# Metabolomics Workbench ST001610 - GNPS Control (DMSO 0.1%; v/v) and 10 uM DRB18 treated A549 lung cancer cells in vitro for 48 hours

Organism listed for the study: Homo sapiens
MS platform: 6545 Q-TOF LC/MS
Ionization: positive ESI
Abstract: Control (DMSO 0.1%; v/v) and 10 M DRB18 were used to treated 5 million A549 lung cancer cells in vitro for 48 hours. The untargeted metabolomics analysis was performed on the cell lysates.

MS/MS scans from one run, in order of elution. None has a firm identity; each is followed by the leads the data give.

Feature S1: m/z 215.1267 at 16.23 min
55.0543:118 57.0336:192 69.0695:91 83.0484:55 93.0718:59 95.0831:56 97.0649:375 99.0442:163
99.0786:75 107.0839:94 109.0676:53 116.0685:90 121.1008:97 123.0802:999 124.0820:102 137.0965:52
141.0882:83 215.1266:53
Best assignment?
Ion C11H19O4+, likely [M+H]+ of C11H18O4; structure open.
Peak assignments: 55.0543 C4H7+; 57.0336 C3H5O+; 69.0695 C5H9+; 83.0484 C5H7O+; 97.0649 C6H9O+; 99.0442 C5H7O2+; 121.1008 C9H13+ (loss of C2H6O4); 123.0802 C8H11O+ (loss of C3H8O3); 137.0965 C9H13O+ (loss of C2H6O3); 215.1266 precursor

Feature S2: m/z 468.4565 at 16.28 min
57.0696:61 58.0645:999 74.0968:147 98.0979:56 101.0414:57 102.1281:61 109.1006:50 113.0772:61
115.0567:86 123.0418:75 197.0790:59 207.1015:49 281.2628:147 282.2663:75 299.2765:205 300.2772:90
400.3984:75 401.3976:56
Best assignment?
Low-mass fragments fit 109.1006 C8H13+, 102.1281 C6H16N+, 74.0968 C4H12N+, 58.0645 C3H8N+, 57.0696 C4H9+. Formula candidates: C33H58N+ (34% of fragment height).

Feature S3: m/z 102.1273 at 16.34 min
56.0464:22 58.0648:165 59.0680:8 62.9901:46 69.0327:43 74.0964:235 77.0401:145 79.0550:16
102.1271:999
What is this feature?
Ion C6H16N+, likely [M+H]+ of C6H15N; structure open.
Possible structures for C6H15N [M+H]+ (probability): Triethylamine, CCN(CC)CC 17%; hexylamine, CCCCCCN 11%; other 72%
Peak assignments: 58.0648 C3H8N+ (loss of C3H8); 74.0964 C4H12N+ (loss of C2H4); 102.1271 precursor

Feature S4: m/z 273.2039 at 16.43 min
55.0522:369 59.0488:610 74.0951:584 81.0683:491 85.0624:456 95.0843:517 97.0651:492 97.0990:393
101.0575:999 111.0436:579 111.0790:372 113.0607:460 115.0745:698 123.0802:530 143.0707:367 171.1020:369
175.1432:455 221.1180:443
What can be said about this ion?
Low-mass fragments fit 74.0951 C4H12N+, 59.0488 C3H7O+.

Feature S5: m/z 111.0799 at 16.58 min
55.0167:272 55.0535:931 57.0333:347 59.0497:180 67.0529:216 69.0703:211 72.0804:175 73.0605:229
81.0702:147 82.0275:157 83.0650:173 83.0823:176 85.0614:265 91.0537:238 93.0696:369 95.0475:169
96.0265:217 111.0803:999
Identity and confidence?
Composition C7H11O+; not identified further.

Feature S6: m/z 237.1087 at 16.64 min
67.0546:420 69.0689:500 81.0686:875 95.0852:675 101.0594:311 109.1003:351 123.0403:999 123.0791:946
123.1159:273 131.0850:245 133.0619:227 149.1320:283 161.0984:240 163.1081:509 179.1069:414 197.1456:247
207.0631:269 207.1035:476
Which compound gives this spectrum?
Neutral losses: C2H2O3 to 163.1081. Low-mass fragments fit 95.0852 C7H11+, 69.0689 C5H9+, 67.0546 C5H7+.

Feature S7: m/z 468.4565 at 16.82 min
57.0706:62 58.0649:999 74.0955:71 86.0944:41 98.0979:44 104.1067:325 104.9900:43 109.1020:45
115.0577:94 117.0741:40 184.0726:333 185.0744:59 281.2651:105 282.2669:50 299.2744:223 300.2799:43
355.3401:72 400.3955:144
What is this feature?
Neutral losses: C5H8 to 400.3955. Low-mass fragments fit 104.1067 C5H14NO+, 74.0955 C4H12N+, 58.0649 C3H8N+, 57.0706 C4H9+. Possible markers: 104.1067 (choline).

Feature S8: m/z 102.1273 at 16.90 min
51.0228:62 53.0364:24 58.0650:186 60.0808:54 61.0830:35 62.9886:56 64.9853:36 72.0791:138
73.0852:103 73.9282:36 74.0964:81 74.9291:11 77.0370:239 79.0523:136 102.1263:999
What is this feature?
Ion C6H16N+, likely [M+H]+ of C6H15N; structure open.
